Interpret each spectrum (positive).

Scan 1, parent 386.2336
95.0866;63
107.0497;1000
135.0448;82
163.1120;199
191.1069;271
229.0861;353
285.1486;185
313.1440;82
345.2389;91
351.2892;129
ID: Ion C23H32NO4+, likely [M+NH4]+ of C23H28O4; structure open. Class: Benzene and substituted derivatives. Confidence 0.89. RT = 10.0 min.
Peaks: m/z 313.1440 C19H21O4+; m/z 285.1486 C18H21O3+; m/z 229.0861 C14H13O3+; m/z 191.1069 C12H15O2+; m/z 163.1120 C11H15O+; m/z 135.0448 C8H7O2+; m/z 107.0497 C7H7O+; m/z 95.0866 C7H11+
Chance of each structure for C23H28O4 [M+NH4]+: CC(C)(C)c1cc(C=O)cc(Cc2cc(C=O)cc(C(C)(C)C)c2O)c1O 0.12; CC(C)(C)c1cc(Cc2ccc(OC=O)c(C(C)(C)C)c2)ccc1OC=O (in silico) 0.03; something else 0.85

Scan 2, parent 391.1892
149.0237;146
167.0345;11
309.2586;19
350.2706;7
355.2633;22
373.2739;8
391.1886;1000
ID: Ion C23H28NaO4+, likely [M+Na]+ of C23H28O4; structure open. Another ion of the same compound would help confirm this. Confidence 0.85. RT = 10.0 min.
Peaks: m/z 391.1886 C23H28NaO4+ precursor; m/z 167.0345 C8H7O4+; m/z 149.0237 C8H5O3+

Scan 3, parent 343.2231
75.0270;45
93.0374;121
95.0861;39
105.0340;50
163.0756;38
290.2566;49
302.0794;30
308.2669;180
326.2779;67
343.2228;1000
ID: Small ions: 95.0861 C7H11+. RT = 10.0 min

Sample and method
Sample origin: Mus musculus
Instrument: Q Exactive
Study design: Non-targeted metabolomics of mouse fecal and plasma samples from a prebiotic (inulin) feeding study.
Preparation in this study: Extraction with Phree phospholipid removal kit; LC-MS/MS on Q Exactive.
Run details: extract: Phree phospholipid removal kit; treatment: inulin prebiotic; material: plasma
Study: Plasma and Fecal Samples
